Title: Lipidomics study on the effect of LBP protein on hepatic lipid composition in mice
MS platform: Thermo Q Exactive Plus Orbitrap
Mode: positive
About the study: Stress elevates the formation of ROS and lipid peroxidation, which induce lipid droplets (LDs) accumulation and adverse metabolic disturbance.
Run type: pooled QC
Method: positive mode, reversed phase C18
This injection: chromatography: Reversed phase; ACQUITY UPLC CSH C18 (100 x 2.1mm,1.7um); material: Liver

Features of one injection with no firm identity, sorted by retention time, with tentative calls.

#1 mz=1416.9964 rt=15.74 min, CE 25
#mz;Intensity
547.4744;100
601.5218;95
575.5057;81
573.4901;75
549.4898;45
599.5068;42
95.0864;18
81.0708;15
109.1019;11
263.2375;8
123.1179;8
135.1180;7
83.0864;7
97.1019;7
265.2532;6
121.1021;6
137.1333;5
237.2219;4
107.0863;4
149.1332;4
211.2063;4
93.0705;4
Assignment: Best ion formula, uncertain: C77H144NO17P2+. Much of the strong signal is not assigned to this ion.

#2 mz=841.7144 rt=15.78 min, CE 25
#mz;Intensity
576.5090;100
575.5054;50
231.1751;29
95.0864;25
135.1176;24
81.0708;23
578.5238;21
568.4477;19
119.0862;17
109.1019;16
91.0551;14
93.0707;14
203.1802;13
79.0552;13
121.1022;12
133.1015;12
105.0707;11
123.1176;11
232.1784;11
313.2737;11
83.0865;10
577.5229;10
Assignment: The ion is C53H94NO6+. The selected precursor is its M+1 isotope peak.

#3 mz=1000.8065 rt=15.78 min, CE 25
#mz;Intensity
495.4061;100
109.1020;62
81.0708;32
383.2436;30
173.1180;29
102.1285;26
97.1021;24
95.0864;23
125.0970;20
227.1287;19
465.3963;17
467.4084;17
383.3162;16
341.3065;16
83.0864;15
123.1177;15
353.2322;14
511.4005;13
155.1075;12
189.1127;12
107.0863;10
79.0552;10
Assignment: Fragments with one fitting formula: 125.0970 C8H13O+, 123.1177 C9H15+, 109.1020 C8H13+, 107.0863 C8H11+, 102.1285 C6H16N+, 97.1021 C7H13+, 95.0864 C7H11+, 83.0864 C6H11+, 81.0708 C6H9+, 79.0552 C6H7+.

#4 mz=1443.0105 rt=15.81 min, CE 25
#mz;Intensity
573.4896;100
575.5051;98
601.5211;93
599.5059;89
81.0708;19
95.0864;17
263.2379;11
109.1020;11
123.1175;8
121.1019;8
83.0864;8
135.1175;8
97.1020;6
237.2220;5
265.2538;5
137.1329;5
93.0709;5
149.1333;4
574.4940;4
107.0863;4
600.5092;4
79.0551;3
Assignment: The ion is C79H146NO17P2+. Much of the strong signal is not assigned to this ion.

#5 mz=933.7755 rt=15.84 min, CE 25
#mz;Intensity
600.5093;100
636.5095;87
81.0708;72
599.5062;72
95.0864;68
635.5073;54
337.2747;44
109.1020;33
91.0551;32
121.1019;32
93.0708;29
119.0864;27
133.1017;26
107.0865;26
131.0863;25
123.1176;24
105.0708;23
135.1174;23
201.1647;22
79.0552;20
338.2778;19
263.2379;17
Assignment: Fragments with one fitting formula: 135.1174 C10H15+, 133.1017 C10H13+, 131.0863 C10H11+, 123.1176 C9H15+, 119.0864 C9H11+, 109.1020 C8H13+, 107.0865 C8H11+, 105.0708 C8H9+, 95.0864 C7H11+, 93.0708 C7H9+, 91.0551 C7H7+, 81.0708 C6H9+, 79.0552 C6H7+. Commonly read as 91.0551 (benzyl or tropylium), though other structures fit.

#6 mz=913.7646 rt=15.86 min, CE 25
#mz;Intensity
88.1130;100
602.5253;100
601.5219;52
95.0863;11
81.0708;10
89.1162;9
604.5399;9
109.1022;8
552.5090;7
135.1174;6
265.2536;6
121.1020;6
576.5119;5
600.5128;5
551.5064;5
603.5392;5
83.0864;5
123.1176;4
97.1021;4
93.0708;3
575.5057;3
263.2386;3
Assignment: Fragments with one fitting formula: 135.1174 C10H15+, 109.1022 C8H13+, 95.0863 C7H11+, 88.1130 C5H14N+, 81.0708 C6H9+.

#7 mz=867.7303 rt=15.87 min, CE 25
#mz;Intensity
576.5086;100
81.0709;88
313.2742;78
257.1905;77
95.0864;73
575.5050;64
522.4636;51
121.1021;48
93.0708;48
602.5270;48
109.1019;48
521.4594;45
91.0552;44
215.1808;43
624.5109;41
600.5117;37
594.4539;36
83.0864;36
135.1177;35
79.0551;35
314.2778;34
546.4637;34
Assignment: The ion is C55H96NO6+. Class: Glycerolipids. The selected precursor is its M+1 isotope peak. Confidence 0.97.

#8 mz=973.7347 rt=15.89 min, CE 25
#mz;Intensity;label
973.7284;100;precursor
645.4877;19;
717.4885;10;C47H66NaO4+
623.5053;6;C39H68NaO4+
81.0707;3;C6H9+
351.2302;3;
91.0551;3;C7H7+
95.0864;3;C7H11+
79.0551;2;C6H7+
119.0861;2;C9H11+
109.1018;2;C8H13+
93.0708;2;C7H9+
131.0862;2;C10H11+
122.0819;2;
105.0705;2;C8H9+
626.5176;2;
121.1019;2;
133.1018;2;C10H13+
117.0705;2;C9H9+
695.5029;2;
145.1019;1;C11H13+
651.5232;1;
Assignment: The ion is C63H98NaO6+. Confidence 0.92. The spectrum may be mixed.

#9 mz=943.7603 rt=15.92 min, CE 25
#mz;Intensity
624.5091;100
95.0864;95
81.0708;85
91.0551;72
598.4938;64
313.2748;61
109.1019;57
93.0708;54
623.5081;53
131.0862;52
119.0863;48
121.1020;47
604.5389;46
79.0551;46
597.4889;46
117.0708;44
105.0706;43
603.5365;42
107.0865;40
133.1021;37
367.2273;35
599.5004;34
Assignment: The ion is C61H100NO6+. Class: Glycerolipids. The selected precursor is its M+1 isotope peak. Confidence 0.94.

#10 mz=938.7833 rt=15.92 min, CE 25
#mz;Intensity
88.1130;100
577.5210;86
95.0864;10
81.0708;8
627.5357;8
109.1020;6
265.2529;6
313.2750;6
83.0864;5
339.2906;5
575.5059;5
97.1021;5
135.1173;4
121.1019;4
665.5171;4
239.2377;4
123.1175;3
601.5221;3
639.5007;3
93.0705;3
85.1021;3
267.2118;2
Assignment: Fragments with one fitting formula: 109.1020 C8H13+, 95.0864 C7H11+, 88.1130 C5H14N+, 83.0864 C6H11+, 81.0708 C6H9+.

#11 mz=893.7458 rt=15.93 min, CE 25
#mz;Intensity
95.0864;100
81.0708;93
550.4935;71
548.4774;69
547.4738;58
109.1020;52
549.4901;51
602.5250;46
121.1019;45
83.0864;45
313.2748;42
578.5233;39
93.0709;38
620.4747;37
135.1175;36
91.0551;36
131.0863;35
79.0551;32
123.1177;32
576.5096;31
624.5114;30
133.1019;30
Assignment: Best ion formula, uncertain: C57H98NO6+. The selected precursor is its M+1 isotope peak. Confidence 0.86.

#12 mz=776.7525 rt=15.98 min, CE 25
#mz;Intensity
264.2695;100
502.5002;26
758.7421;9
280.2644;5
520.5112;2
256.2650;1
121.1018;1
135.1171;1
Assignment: The ion is C50H98NO4+.

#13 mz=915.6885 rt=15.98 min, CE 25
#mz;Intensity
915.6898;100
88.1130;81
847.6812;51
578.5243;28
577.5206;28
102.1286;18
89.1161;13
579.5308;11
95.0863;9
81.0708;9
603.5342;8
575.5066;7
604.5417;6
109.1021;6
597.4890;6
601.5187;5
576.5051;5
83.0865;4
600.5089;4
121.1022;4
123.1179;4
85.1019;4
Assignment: The ion is C57H96KO6+. Another ion of the same compound would help confirm this.

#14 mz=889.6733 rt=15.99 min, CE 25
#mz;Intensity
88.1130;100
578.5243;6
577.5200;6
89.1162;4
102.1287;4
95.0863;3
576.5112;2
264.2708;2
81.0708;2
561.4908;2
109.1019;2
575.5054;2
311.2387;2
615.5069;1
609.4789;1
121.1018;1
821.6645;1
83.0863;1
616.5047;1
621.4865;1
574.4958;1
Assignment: The ion is C55H94KO6+. Another ion of the same compound would help confirm this. Much of the strong signal is not assigned to this ion.

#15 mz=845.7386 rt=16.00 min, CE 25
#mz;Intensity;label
576.5088;100;
577.5121;97;C36H67NO4+•
578.5154;71;
572.4733;44;C36H62NO4+
548.4746;44;
81.0708;42;C6H9+
95.0864;41;C7H11+
575.5053;39;C32H67N2O6+
574.4931;39;
547.4696;39;
571.4684;37;
573.4868;22;C32H65N2O6+
109.1021;21;C8H13+
123.1176;18;C9H15+
83.0864;17;C6H11+
121.1018;16;
546.4599;14;
135.1176;14;C10H15+
570.4604;14;
93.0707;12;C7H9+
97.1019;11;C7H13+
96.0898;10;
Assignment: The ion is C52H97N2O6+. Another ion of the same compound would help confirm this. Confidence 0.92.

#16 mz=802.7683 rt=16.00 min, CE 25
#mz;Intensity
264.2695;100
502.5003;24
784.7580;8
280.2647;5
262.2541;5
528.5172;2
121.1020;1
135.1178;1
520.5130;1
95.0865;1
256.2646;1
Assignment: Likely formula C52H99NO4 ([M+H]+, ion C52H100NO4+).

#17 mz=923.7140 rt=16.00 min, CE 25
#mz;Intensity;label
923.7154;100;precursor
81.0709;53;C6H9+
109.1020;45;C8H13+
95.0865;44;C7H11+
578.5255;43;
577.5216;34;
93.0708;23;C7H9+
575.5013;23;
83.0865;22;C6H11+
121.1020;22;
576.5076;22;
601.5131;20;
625.5139;20;
79.0552;19;C6H7+
97.1021;18;C7H13+
107.0864;17;C8H11+
135.1177;16;C10H15+
147.1176;16;C11H15+
467.3763;16;
468.3789;16;C35H48+•
123.1177;16;C9H15+
91.0552;15;C7H7+
Assignment: Likely formula C59H96O6 ([M+Na]+, ion C59H96NaO6+). Class: Glycerolipids. A better scan would help confirm this. Confidence 0.87. The spectrum may be mixed.

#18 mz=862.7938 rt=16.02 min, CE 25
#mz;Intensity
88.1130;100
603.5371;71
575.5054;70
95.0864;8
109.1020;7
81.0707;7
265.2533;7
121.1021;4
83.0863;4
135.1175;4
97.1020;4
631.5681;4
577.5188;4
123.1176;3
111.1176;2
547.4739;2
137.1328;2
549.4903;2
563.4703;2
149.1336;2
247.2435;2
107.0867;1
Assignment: The ion is C54H104NO6+.

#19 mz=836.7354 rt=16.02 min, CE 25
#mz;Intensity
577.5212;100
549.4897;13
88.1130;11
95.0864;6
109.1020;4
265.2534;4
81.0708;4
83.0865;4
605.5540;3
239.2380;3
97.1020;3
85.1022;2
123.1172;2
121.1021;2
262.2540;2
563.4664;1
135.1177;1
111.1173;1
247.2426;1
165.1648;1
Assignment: Fragments with one fitting formula: 95.0864 C7H11+, 88.1130 C5H14N+.

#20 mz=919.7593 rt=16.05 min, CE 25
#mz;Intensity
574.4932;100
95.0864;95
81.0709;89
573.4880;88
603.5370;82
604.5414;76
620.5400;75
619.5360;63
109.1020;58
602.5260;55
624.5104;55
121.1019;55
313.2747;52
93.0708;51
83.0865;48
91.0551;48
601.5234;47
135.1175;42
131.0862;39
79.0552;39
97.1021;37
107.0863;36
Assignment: Best ion formula, uncertain: C59H100NO6+. The selected precursor is its M+1 isotope peak. Confidence 0.82.

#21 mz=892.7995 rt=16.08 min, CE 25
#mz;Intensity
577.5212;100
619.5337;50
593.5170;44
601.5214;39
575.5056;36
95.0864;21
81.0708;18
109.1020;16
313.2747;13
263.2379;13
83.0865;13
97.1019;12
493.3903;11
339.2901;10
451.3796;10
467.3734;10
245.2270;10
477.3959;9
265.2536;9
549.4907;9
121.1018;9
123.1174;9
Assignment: The ion is C55H106NO7+.

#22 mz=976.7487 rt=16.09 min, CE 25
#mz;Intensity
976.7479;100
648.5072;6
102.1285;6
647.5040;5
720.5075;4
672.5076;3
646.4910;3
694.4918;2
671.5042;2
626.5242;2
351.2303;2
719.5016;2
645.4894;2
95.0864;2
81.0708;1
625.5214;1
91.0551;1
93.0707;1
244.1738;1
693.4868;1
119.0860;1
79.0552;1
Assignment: The ion is C63H100NaO6+. The selected precursor is its M+1 isotope peak.
